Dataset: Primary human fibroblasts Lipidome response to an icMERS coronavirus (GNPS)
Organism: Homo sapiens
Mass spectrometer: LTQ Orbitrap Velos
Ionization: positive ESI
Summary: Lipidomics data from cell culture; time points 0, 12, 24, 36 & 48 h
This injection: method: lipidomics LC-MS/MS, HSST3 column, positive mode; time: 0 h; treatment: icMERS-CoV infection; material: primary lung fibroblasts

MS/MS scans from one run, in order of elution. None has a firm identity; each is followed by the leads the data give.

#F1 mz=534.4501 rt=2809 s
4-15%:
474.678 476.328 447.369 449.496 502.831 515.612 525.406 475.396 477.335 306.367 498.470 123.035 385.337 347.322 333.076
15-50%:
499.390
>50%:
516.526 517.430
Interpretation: Tentative composition C33H60NO4+. This scan alone may not settle the call.

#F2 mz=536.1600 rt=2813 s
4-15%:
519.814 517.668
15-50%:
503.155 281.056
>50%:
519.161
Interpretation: Likely siloxane background ion. This scan alone may not settle the call. Confidence 0.93.

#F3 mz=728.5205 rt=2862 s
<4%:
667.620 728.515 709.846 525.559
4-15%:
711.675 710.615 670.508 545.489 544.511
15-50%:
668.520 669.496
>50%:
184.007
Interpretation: Tentative composition C40H75NO8P+. This scan alone may not settle the call.

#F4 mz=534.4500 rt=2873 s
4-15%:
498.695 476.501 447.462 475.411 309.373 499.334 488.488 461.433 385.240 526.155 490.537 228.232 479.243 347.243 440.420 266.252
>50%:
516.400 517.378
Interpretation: Tentative composition C33H60NO4+.

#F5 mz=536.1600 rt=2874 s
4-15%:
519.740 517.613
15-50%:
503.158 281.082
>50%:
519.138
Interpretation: Likely siloxane background ion. This scan alone may not settle the call. Confidence 0.93.

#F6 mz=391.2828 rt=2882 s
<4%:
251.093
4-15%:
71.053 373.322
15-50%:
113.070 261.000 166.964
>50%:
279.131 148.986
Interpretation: Tentative composition C24H39O4+. This scan alone may not settle the call. Some main peaks are unassigned, so the spectrum may be mixed.

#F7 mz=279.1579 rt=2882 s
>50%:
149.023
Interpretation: [M+H]+ of C16H22O4; a weak lead is Dibutyl phthalate, CCCCOC(=O)c1ccccc1C(=O)OCCCC or something close to it. Class: Benzene and substituted derivatives. Confidence 0.52.
Assigned peaks: 149.023 C8H5O3+
Chance of each structure for C16H22O4 [M+H]+: 0.52 Dibutyl phthalate, CCCCOC(=O)c1ccccc1C(=O)OCCCC | 0.07 Diisobutyl phthalate, CC(C)COC(=O)c1ccccc1C(=O)OCC(C)C | 0.05 MEHP, CCCCC(CC)COC(=O)c1ccccc1C(=O)O | 0.36 not listed

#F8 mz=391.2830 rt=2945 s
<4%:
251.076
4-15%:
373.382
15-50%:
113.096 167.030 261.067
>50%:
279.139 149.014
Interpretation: Tentative composition C24H39O4+. This scan alone may not settle the call. Some main peaks are unassigned, so the spectrum may be mixed.

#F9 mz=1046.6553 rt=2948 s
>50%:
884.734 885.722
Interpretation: Tentative composition C52H97NNaO18+. This scan alone may not settle the call.

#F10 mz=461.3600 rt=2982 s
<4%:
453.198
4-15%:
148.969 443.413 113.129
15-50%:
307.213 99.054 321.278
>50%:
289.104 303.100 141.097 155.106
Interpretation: Composition C29H49O4+; not identified further. This scan alone may not settle the call. Some main peaks are unassigned, so the spectrum may be mixed.

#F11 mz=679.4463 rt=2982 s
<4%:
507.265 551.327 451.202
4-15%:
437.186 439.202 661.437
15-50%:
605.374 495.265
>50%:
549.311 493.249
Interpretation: Tentative formulas, best first: C42H64O5P+ 0.34; C49H59O2+ 0.26; C32H63N4O11+ 0.08.

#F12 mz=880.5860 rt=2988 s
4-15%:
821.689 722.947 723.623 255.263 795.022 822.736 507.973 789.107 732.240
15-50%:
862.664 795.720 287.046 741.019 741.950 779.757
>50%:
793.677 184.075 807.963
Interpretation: Tentative composition C45H87NO13P+. Another ion of the same compound would help confirm this. Some main peaks are unassigned, so the spectrum may be mixed.

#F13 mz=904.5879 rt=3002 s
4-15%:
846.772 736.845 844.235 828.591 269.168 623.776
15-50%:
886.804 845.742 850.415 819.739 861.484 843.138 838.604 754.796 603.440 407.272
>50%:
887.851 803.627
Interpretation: Tentative composition C47H87NO13P+. Some main peaks are unassigned, so the spectrum may be mixed.

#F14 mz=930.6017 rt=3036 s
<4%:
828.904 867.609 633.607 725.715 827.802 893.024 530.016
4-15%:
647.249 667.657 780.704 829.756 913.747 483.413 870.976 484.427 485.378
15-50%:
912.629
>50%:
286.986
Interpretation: Tentative composition C49H89NO13P+. Another ion of the same compound would help confirm this.

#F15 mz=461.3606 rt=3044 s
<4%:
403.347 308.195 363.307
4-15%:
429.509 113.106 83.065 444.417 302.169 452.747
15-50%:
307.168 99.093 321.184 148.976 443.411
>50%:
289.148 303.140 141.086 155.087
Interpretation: Composition C29H49O4+; not identified further. This scan alone may not settle the call. Some main peaks are unassigned, so the spectrum may be mixed.

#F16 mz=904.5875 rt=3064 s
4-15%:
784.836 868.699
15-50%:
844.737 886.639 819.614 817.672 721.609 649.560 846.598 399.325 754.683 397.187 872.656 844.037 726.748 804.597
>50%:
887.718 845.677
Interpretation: Tentative composition C47H87NO13P+. Some main peaks are unassigned, so the spectrum may be mixed.

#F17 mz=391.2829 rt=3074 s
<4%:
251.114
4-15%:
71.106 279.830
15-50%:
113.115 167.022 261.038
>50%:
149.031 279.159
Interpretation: Tentative composition C24H39O4+. Some main peaks are unassigned, so the spectrum may be mixed.

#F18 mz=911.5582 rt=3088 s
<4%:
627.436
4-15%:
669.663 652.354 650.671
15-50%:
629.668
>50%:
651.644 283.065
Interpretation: Ion C49H84O13P+, likely [M+H]+ of C49H83O13P; structure open. Class: Glycerophospholipids. This scan alone may not settle the call. Confidence 0.86.

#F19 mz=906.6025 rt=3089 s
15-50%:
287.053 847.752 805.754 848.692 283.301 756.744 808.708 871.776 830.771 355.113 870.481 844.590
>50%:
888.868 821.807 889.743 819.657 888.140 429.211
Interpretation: Tentative composition C47H89NO13P+. Another ion of the same compound would help confirm this. Some main peaks are unassigned, so the spectrum may be mixed.

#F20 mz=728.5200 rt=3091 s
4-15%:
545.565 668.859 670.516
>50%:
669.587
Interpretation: Composition C38H76NNaO8P+; not identified further. This scan alone may not settle the call. Some main peaks are unassigned, so the spectrum may be mixed.

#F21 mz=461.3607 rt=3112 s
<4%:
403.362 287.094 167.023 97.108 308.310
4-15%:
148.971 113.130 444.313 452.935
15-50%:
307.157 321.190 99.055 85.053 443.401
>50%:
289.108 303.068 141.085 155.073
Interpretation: Composition C29H49O4+; not identified further. This scan alone may not settle the call. Some main peaks are unassigned, so the spectrum may be mixed.

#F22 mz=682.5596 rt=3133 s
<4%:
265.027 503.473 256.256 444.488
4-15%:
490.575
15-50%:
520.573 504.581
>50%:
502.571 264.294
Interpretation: Composition C40H76NO7+; not identified further. This scan alone may not settle the call. Some main peaks are unassigned, so the spectrum may be mixed.

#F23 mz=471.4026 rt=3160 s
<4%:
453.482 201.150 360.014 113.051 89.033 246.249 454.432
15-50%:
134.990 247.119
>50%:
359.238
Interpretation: Tentative composition C28H55O5+. This scan alone may not settle the call. Some main peaks are unassigned, so the spectrum may be mixed.

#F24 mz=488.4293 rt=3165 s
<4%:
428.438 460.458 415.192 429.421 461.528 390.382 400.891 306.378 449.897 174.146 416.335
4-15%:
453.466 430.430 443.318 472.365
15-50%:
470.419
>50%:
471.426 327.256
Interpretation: Tentative composition C28H58NO5+. Confidence 0.80.
Assigned peaks: 470.419 C28H56NO4+ loss of H2O

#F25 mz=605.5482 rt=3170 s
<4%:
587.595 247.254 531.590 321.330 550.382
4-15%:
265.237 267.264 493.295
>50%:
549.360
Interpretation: Tentative composition C39H73O4+. This scan alone may not settle the call. Some main peaks are unassigned, so the spectrum may be mixed.
